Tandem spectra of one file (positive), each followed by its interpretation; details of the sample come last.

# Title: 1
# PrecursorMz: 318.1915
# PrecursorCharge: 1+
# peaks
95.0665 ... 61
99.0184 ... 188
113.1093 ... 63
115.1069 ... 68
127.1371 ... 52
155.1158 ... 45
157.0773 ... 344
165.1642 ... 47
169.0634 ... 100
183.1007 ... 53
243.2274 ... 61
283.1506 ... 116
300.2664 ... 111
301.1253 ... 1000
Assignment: The ion is C15H28NO6+. This scan alone may not settle the call. Some main peaks are unassigned, so the spectrum may be mixed. RT = 10.5 min

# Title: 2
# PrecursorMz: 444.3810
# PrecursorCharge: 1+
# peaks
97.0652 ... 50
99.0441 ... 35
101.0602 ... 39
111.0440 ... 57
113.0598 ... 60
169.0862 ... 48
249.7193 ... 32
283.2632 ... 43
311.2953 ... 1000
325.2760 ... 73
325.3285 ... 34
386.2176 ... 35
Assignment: Likely siloxane background ion. This scan alone may not settle the call. (p = 0.93). RT = 10.4 min

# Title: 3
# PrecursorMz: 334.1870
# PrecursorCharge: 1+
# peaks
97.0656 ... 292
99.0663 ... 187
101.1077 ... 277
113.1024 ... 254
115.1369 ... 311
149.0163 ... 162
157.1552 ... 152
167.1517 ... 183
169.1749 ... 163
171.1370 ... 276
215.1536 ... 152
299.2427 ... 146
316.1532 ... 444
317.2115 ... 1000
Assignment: Small ions: 101.1077 C5H13N2+, 99.0663 C3H7N4+, 97.0656 C6H9O+. RT = 10.4 min

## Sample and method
Source: Homo sapiens
MS platform: LTQ Velos ETD
Material: blood plasma
Method: LC-MS/MS lipidomics, positive mode
Study: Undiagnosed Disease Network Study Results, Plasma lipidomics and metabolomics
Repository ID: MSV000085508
